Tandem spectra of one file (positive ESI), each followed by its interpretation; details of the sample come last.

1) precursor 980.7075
71.086=265 "C5H11+", 73.928=65, 85.102=77 "C6H13+",
87.044=103 "C4H7O2+", 89.060=763 "C4H9O2+", 92.014=71,
133.086=373 "C6H13O3+", 177.111=79, 282.021=74,
938.761=73, 963.684=154 "C48H99O18+ (NH3 lost)", 980.708=999 "C48H102NO18+ (precursor)"
Ion formula probably C48H102NO18+. This spectrum alone may not be enough to confirm it. RT 2493 s.

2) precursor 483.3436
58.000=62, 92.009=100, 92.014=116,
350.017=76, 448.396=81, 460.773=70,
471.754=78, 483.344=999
Composition C29H48NaO4+; not identified further. This ion alone may not settle the call. RT 2251 s.

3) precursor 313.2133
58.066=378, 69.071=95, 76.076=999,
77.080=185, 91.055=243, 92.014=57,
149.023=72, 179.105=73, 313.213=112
Ion formula probably C16H34KO3+. This ion alone may not settle the call. Much of the strong signal is not assigned to this ion. RT 2327 s.

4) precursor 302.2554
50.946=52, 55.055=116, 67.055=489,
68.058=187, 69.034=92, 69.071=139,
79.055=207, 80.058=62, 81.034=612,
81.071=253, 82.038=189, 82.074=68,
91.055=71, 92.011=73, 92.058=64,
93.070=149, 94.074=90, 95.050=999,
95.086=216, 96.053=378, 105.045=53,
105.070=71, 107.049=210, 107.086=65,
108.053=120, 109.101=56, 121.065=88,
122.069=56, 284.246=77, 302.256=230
Ion formula probably C21H33O+. What was isolated is the M+1 isotope of that ion. RT 2475 s.

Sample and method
Mass spectrometer: Q Exactive
Sample: method: iterative inclusion list acquisition; material: sewage sludge
Project: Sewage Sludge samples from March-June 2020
